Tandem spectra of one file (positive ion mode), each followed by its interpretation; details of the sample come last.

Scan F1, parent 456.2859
{"msms": [[70.065,25,"C4H8N+"],[72.081,100,"C4H10N+"],[84.081,12,"C5H10N+"],[86.097,27,"C5H12N+"],[107.049,12,"C7H7O+"],[116.071,19,"C5H10NO2+"],[126.022,10],[126.128,11,"C8H16N+"],[137.060,9,"C8H9O2+"],[175.076,12,"C11H11O2+"],[201.055,34,"C12H9O3+"],[214.050,11,"C12H8NO3+"],[220.134,20,"C13H18NO2+"],[246.076,14,"C13H12NO4+"],[256.061,13,"C14H10NO4+"],[259.097,26,"C15H15O4+"],[288.123,13,"C16H18NO4+"],[297.112,8,"C18H17O4+"],[323.092,31],[422.160,20],[439.187,24],[456.286,23,"precursor"]]}
Best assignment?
Best ion formula, uncertain: C26H38N3O4+. Observed at 2.6 min.

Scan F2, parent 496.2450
{"msms": [[70.065,57,"C4H8N+"],[72.081,34,"C4H10N+"],[84.081,42,"C5H10N+"],[86.097,33,"C5H12N+"],[93.070,14,"C7H9+"],[112.112,25,"C7H14N+"],[116.071,24,"C5H10NO2+"],[121.065,14,"C8H9O+"],[126.022,31],[127.087,15,"C6H11N2O+"],[147.044,19,"C9H7O2+"],[149.060,23,"C9H9O2+"],[155.082,17,"C7H11N2O2+"],[175.039,15,"C10H7O3+"],[177.055,13,"C10H9O3+"],[179.070,24,"C10H11O3+"],[209.081,30,"C11H13O4+"],[213.124,15,"C10H17N2O3+"],[225.076,100,"C11H13O5+"],[325.107,14,"C19H17O5+"],[408.145,26,"C23H22NO6+ (C4H12N2 lost)"],[496.244,54,"precursor"]]}
Annotation?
Best ion formula, uncertain: C27H34N3O6+. Observed at 2.6 min.
Structure candidates for C27H33N3O6 [M+H]+, most likely first: 0.07 COc1c2ccc(c1OC)Oc1cc(ccc1O)C=CC(=O)NCCCNCCCCNC(=O)C=C2; 0.04 COc1cc2cc(OC)c1C=CC(=O)NCCCCNCCCNC(=O)C=Cc1ccc(O)c(c1)O2; 0.89 something else

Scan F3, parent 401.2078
{"msms": [[70.065,100,"C4H8N+"],[72.081,39,"C4H10N+"],[81.070,7,"C6H9+"],[84.081,18,"C5H10N+"],[86.097,25,"C5H12N+"],[93.070,7,"C7H9+"],[105.070,8,"C8H9+"],[107.049,20,"C7H7O+"],[107.086,9,"C8H11+"],[109.065,8,"C7H9O+"],[116.071,15,"C5H10NO2+"],[119.086,7,"C9H11+"],[206.118,9,"C12H16NO2+"],[210.092,21,"C14H12NO+"],[218.118,29,"C13H16NO2+"],[220.134,26,"C13H18NO2+"],[235.144,9,"C13H19N2O2+"],[236.128,25,"C13H18NO3+"],[237.160,20,"C13H21N2O2+"],[253.155,22,"C13H21N2O3+"],[383.197,21,"C22H27N2O4+ (H2O lost)"],[401.210,18,"precursor"]]}
Best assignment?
Likely formula C22H28N2O5 ([M+H]+, ion C22H29N2O5+). This scan alone may not settle the call. Observed at 2.7 min.

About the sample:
Organism: Mus musculus
MS platform: Q Exactive
Study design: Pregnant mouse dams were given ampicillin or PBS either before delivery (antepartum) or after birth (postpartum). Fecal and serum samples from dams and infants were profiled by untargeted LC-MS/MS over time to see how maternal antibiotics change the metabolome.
Material: feces
Method: C18 positive mode DDA Q Exactive
Dataset: Maternal Infant Mouse Antibiotics
Repository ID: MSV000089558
